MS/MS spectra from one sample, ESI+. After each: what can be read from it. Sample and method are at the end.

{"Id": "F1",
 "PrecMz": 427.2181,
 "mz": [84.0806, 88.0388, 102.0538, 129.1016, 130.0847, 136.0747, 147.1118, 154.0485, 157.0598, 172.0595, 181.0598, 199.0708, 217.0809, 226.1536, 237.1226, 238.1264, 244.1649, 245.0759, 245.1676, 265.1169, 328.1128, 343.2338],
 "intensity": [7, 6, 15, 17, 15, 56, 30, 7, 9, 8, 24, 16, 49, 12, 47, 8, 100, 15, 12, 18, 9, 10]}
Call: Small ions: 102.0538 C4H8NO2+, 88.0388 C3H6NO2+, 84.0806 C5H10N+. tR 145 s.

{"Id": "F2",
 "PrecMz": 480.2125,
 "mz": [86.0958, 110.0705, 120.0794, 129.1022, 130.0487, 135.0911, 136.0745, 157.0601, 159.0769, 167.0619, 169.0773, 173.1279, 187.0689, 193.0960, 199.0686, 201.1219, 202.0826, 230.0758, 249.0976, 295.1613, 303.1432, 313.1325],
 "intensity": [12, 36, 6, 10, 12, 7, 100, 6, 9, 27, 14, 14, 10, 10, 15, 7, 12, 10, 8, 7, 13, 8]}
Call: Small ions: 130.0487 C5H8NO3+, 129.1022 C6H13N2O+, 86.0958 C5H12N+. tR 169 s.

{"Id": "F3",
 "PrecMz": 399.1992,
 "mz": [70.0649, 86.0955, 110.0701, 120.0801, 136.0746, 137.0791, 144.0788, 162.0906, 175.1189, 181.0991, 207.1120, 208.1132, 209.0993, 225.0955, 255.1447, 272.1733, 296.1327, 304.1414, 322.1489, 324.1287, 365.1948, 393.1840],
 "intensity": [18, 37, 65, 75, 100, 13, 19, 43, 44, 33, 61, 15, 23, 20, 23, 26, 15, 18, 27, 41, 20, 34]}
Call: Small ions: 86.0955 C5H12N+, 70.0649 C4H8N+. Possible markers: 86.0955 (leucine or isoleucine immonium), 70.0649 (proline immonium). tR 159 s.

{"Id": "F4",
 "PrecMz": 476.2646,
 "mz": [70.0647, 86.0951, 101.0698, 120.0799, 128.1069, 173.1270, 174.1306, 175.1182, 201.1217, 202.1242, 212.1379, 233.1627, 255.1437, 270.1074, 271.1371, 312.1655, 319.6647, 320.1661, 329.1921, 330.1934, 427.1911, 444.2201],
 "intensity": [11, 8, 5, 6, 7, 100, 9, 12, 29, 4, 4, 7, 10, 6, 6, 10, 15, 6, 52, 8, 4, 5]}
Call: Ion formula probably C26H38NO7+. The call may need more than this one scan. Some main peaks are unassigned, so the spectrum may be mixed. tR 166 s.

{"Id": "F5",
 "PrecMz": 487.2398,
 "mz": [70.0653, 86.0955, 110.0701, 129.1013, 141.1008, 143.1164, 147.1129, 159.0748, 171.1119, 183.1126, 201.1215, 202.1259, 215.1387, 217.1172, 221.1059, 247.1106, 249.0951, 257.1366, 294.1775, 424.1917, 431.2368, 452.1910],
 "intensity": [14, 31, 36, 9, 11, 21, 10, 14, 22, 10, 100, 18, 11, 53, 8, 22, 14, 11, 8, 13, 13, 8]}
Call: Small ions: 159.0748 C6H11N2O3+, 86.0955 C5H12N+, 70.0653 C4H8N+. Possible markers: 86.0955 (leucine or isoleucine immonium). tR 150 s.

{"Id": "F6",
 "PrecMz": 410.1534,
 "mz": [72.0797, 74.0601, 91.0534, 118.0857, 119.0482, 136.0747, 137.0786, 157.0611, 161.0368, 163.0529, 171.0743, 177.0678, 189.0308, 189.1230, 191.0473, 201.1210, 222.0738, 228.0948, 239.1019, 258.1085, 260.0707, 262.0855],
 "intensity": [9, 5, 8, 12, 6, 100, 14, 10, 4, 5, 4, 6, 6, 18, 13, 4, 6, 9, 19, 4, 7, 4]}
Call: Ranked ion formulas (unconfirmed): C18H24N3O8+ (96% of fragment height). Small ions: 118.0857 C5H12NO2+, 91.0534 C7H7+, 74.0601 C3H8NO+, 72.0797 C4H10N+. tR 140 s.

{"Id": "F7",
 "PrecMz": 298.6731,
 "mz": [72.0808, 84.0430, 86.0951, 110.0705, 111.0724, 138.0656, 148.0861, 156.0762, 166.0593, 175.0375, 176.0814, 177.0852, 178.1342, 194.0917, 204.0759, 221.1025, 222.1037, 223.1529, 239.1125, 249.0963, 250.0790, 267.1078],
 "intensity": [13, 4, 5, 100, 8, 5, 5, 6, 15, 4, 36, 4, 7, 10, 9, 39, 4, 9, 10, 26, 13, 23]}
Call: Small ions: 86.0951 C5H12N+, 72.0808 C4H10N+. tR 150 s.

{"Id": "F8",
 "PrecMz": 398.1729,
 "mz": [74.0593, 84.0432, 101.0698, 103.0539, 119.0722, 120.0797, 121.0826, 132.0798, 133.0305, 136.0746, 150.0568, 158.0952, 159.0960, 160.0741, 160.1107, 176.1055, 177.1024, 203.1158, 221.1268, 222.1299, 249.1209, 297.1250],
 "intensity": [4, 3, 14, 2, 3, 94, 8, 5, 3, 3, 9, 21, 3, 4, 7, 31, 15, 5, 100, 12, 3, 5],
 "annotation": ["", "", "C4H9N2O+", "", "", "", "", "C9H10N+", "", "", "C5H12NO2S+", "C11H12N+", "", "C10H10NO+", "C11H14N+", "C11H14NO+", "", "C12H15N2O+", "C12H17N2O2+", "", "", "C14H21N2O3S+"]}
Call: Tentatively Thr-Phe-Met, CSCCC(NC(=O)C(Cc1ccccc1)NC(=O)C(N)C(C)O)C(=O)O or a related isomer (C18H27N3O5S, [M+H]+). Estimated probability 0.65. tR 169 s.
Structure candidates for C18H27N3O5S [M+H]+, most likely first: 65% Thr-Phe-Met, CSCCC(NC(=O)C(Cc1ccccc1)NC(=O)C(N)C(C)O)C(=O)O; 35% something else

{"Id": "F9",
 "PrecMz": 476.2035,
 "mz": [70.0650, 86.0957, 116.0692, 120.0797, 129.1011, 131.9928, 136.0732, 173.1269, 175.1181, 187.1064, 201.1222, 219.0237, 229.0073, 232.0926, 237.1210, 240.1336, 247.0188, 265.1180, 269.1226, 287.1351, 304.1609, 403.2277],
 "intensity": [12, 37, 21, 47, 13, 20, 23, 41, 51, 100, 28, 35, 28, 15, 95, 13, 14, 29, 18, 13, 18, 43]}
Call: Small ions: 116.0692 C5H10NO2+, 86.0957 C5H12N+, 70.0650 C4H8N+. Possible markers: 86.0957 (leucine or isoleucine immonium). tR 161 s.

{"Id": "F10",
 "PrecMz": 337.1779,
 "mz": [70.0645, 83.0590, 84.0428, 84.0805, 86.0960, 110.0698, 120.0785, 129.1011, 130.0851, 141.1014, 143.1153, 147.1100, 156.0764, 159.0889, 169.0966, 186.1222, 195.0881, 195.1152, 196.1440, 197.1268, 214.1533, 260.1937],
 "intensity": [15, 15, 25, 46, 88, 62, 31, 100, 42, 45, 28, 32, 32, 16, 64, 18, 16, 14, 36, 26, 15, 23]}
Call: Small ions: 110.0698 C5H8N3+, 86.0960 C5H12N+, 84.0805 C5H10N+, 70.0645 C4H8N+. Possible markers: 110.0698 (histidine immonium), 86.0960 (leucine or isoleucine immonium), 84.0805 (lysine or pipecolate immonium). tR 166 s.

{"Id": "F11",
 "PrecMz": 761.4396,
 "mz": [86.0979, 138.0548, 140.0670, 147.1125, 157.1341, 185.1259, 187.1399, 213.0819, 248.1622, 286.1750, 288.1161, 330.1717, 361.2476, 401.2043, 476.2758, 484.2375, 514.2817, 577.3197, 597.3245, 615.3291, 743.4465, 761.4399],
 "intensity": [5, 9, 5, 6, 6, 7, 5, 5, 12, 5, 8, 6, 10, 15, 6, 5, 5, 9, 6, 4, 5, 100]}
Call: Small ions: 138.0548 C7H8NO2+. tR 152 s.

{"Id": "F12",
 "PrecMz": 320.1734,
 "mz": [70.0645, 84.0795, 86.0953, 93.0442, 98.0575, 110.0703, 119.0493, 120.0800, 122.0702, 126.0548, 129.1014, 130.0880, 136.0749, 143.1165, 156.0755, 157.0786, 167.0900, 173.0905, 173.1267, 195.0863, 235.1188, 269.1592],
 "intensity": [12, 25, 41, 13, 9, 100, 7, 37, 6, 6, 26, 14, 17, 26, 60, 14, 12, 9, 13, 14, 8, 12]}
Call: Small ions: 126.0548 C6H8NO2+, 86.0953 C5H12N+, 84.0795 C5H10N+, 70.0645 C4H8N+. Possible markers: 86.0953 (leucine or isoleucine immonium), 84.0795 (lysine or pipecolate immonium). tR 158 s.

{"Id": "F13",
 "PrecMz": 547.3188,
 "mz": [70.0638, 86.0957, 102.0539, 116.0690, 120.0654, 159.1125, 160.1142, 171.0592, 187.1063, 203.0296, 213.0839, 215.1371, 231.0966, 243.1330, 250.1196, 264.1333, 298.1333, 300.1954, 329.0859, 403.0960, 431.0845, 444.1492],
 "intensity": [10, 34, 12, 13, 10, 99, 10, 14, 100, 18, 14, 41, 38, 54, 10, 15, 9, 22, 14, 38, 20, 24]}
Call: Small ions: 116.0690 C5H10NO2+, 102.0539 C4H8NO2+, 86.0957 C5H12N+, 70.0638 C4H8N+. Possible markers: 86.0957 (leucine or isoleucine immonium). tR 154 s.

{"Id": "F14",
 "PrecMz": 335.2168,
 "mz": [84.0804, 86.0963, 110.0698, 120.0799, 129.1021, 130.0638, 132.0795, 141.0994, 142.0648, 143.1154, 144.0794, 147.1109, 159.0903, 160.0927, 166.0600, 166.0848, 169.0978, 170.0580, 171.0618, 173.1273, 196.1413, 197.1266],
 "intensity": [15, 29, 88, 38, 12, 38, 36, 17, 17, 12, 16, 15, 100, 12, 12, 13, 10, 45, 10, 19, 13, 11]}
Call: Small ions: 147.1109 C6H15N2O2+, 132.0795 C9H10N+, 130.0638 C9H8N+, 129.1021 C6H13N2O+, 86.0963 C5H12N+, 84.0804 C5H10N+. Possible markers: 130.0638 (indole methylene), 86.0963 (leucine or isoleucine immonium). tR 168 s.

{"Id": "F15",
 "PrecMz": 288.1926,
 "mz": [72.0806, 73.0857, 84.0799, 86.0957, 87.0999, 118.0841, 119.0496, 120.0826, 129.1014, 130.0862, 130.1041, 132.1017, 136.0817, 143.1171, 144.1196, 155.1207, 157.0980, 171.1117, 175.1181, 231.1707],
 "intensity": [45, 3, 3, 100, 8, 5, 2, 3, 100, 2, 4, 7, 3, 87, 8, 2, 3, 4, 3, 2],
 "annotation": ["C4H10N+", "", "", "C5H12N+", "", "", "", "", "C6H13N2O+", "", "", "C6H14NO2+", "", "C7H15N2O+", "", "", "", "", "", ""]}
Call: C13H26N3O4+; most likely C13H25N3O4 as [M+H]+. No structure assigned. This scan alone may not settle the call. Estimated probability 0.77. tR 138 s.
Structure candidates for C13H25N3O4 [M+H]+, most likely first: 23% Gly-Val-Leu, CC(C)CC(NC(=O)C(NC(=O)CN)C(C)C)C(=O)O; 5% Gly-Val-Ile, CCC(C)C(NC(=O)C(NC(=O)CN)C(C)C)C(=O)O; 72% something else

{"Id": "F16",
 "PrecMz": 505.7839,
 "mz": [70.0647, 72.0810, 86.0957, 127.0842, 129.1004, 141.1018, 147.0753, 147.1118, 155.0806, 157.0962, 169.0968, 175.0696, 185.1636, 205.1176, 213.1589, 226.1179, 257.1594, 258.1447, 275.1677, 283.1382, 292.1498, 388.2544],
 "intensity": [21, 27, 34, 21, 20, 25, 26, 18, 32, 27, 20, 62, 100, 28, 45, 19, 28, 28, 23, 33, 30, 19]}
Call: Small ions: 141.1018 C7H13N2O+, 86.0957 C5H12N+, 72.0810 C4H10N+, 70.0647 C4H8N+. Possible markers: 86.0957 (leucine or isoleucine immonium), 70.0647 (proline immonium). tR 153 s.

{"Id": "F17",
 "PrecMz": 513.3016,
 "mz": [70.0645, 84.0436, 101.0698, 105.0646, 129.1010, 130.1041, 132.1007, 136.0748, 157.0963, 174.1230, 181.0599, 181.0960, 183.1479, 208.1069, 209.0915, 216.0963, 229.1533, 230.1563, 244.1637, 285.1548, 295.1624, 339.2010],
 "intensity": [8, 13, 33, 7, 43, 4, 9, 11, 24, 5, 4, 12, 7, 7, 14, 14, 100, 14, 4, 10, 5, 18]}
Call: Ranked ion formulas (unconfirmed): C23H41N6O7+ (92% of fragment height). Small ions: 105.0646 C3H9N2O2+, 101.0698 C4H9N2O+, 84.0436 C4H6NO+, 70.0645 C4H8N+. tR 161 s.

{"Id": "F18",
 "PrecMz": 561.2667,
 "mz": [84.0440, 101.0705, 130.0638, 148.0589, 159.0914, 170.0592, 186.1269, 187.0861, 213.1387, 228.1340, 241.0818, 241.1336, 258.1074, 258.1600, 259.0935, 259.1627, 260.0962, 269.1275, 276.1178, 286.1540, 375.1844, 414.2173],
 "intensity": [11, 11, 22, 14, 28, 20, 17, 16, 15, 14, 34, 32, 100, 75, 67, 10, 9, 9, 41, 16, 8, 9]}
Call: Small ions: 130.0638 C9H8N+, 101.0705 C4H9N2O+, 84.0440 C4H6NO+. Possible markers: 130.0638 (indole methylene). tR 142 s.

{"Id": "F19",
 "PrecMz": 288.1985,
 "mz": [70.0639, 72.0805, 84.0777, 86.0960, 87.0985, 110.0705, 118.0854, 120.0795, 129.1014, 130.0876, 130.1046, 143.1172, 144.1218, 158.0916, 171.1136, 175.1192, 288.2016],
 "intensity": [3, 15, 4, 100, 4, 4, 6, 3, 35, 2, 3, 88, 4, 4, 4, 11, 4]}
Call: Small ions: 118.0854 C5H12NO2+, 86.0960 C5H12N+, 72.0805 C4H10N+. Possible markers: 86.0960 (leucine or isoleucine immonium). tR 138 s.

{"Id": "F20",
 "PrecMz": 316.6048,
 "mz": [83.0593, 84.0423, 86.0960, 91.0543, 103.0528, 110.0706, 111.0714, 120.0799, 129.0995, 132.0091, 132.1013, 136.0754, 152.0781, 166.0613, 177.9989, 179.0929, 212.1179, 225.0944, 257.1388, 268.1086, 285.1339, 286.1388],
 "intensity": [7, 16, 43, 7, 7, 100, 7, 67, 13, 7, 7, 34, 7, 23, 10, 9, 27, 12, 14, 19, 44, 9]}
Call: Small ions: 103.0528 C8H7+, 91.0543 C7H7+, 86.0960 C5H12N+, 83.0593 C4H7N2+. Possible markers: 86.0960 (leucine or isoleucine immonium). tR 160 s.

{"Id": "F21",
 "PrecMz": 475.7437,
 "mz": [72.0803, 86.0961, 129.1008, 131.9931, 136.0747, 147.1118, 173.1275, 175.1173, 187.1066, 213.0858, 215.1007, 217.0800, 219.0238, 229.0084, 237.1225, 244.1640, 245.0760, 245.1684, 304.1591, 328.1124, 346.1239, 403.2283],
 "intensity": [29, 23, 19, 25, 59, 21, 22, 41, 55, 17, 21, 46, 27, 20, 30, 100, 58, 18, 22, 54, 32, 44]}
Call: Small ions: 86.0961 C5H12N+, 72.0803 C4H10N+. Possible markers: 86.0961 (leucine or isoleucine immonium). tR 159 s.

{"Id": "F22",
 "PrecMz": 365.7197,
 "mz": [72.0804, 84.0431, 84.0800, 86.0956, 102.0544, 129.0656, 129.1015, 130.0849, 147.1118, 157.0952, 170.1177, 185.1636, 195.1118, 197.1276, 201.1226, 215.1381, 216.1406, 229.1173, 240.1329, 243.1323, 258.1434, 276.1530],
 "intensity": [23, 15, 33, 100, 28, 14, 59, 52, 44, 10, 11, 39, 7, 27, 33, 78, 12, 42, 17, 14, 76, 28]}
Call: Small ions: 102.0544 C4H8NO2+, 86.0956 C5H12N+, 84.0800 C5H10N+, 72.0804 C4H10N+. Possible markers: 86.0956 (leucine or isoleucine immonium), 84.0800 (lysine or pipecolate immonium). tR 158 s.

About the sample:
Organism or sample type: Mus musculus
Instrument: maXis
Study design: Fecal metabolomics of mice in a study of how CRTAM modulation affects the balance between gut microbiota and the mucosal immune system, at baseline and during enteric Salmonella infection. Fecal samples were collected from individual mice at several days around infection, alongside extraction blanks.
Extract: 50% methanol
Treatment: Salmonella infection
Sex: female
Time: day 15
Material: feces
Method: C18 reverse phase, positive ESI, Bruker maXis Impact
Health: unhealthy (Salmonella infected)
Study: SEED - Mouse Fecal Samples
MassIVE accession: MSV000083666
